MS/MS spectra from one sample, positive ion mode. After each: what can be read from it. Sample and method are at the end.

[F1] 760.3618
230.0777 14
247.1021 13
286.1529 11 C12H16N9+
315.1440 10
358.1350 100
359.1328 19
516.2150 13 C18H30N9O9+
544.2144 53 C24H30N7O8+
545.2185 17
643.2857 25
Best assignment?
Ion C34H50N9O11+, likely [M+H]+ of C34H49N9O11; structure open. Class: Polypeptides. Confidence 0.88. It comes off at 3.8 min.
Candidates for C34H49N9O11 [M+H]+, with the chance of each: CC(C)C(NC(=O)C(NC(=O)C(Cc1c[nH]c2ccccc12)NC(=O)C(CCC(N)=O)NC(=O)C(CC(=O)O)NC(=O)C(N)CC(N)=O)C(C)C)C(=O)O (in silico): 20% | something else: 80%

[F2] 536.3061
116.0710 18 C5H10NO2+
120.0808 100 C8H10N+
169.0973 41 C8H13N2O2+
187.1078 24 C8H15N2O3+
191.1188 35 C11H15N2O+
225.1590 23 C12H21N2O2+
240.1358 45 C13H20O4+•
245.1486 51
263.1350 25 C9H19N4O5+
279.1687 35
What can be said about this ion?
Best ion formula, uncertain: C26H42N5O7+. Confidence 0.63. It comes off at 3.8 min.

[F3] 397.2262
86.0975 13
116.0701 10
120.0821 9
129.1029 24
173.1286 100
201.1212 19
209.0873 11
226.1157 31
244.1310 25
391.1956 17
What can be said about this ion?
Small ions: 173.1286 C8H17N2O2+, 129.1029 C6H13N2O+, 116.0701 C5H10NO2+. It comes off at 3.9 min.

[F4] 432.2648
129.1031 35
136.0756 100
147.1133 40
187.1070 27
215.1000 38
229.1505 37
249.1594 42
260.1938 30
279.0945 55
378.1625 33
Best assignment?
Small ions: 129.1031 C6H13N2O+. It comes off at 4.0 min.

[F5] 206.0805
91.0557 8
103.0550 3
104.0500 10 C7H6N+
117.0594 3
118.0657 4 C8H8N+ loss of C3H4O3
128.0499 100 C9H6N+ loss of C2H6O3
129.0524 14
132.0451 24 C8H6NO+ loss of C3H6O2
146.0595 83 C9H8NO+ loss of C2H4O2
147.0635 8
Which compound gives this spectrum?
Tentatively Methyl oxindole-3-acetate, COC(=O)CC1C(=O)Nc2ccccc21 (C11H11NO3, [M+H]+). Class: Indoles and derivatives. Confidence 0.68. It comes off at 3.9 min.
Candidates for C11H11NO3 [M+H]+, with the chance of each: Methyl oxindole-3-acetate, COC(=O)CC1C(=O)Nc2ccccc21: 68% | 2-(4-oxo-2,3-dihydro-1H-quinolin-2-yl)acetic acid, O=C(O)CC1CC(=O)c2ccccc2N1: 4% | something else: 28%

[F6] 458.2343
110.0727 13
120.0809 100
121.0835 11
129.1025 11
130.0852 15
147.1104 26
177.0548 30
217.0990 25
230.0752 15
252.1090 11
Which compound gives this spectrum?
Small ions: 129.1025 C6H13N2O+, 120.0809 C8H10N+. It comes off at 3.9 min.

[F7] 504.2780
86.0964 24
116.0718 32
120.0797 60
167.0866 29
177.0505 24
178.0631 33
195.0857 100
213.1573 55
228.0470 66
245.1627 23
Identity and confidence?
Small ions: 86.0964 C5H12N+. It comes off at 4.0 min.

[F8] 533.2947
116.0703 39 C5H10NO2+
120.0816 100 C8H10N+
132.0647 32 C5H10NO3+
169.0982 62 C8H13N2O2+
187.1060 28
225.1567 57 C7H21N4O4+
240.1335 57 C11H18N3O3+
245.1506 58 C11H21N2O4+
253.1548 33 C13H21N2O3+
263.1383 36 C14H19N2O3+
Best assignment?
Best ion formula, uncertain: C27H41N4O7+. Confidence 0.58. It comes off at 3.8 min.

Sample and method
Organism or sample type: Mus musculus
MS platform: maXis
Material: caecum
Health: healthy
Method: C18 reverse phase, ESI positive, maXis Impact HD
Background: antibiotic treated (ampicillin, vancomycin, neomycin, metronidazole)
Treatment: gavage of Taurocholic acid
Extract: methanol-water (7:3)
Data set: Antibiotic Mice All Tissue
Tags: Antibiotics, Bile Acids, Mice tissue
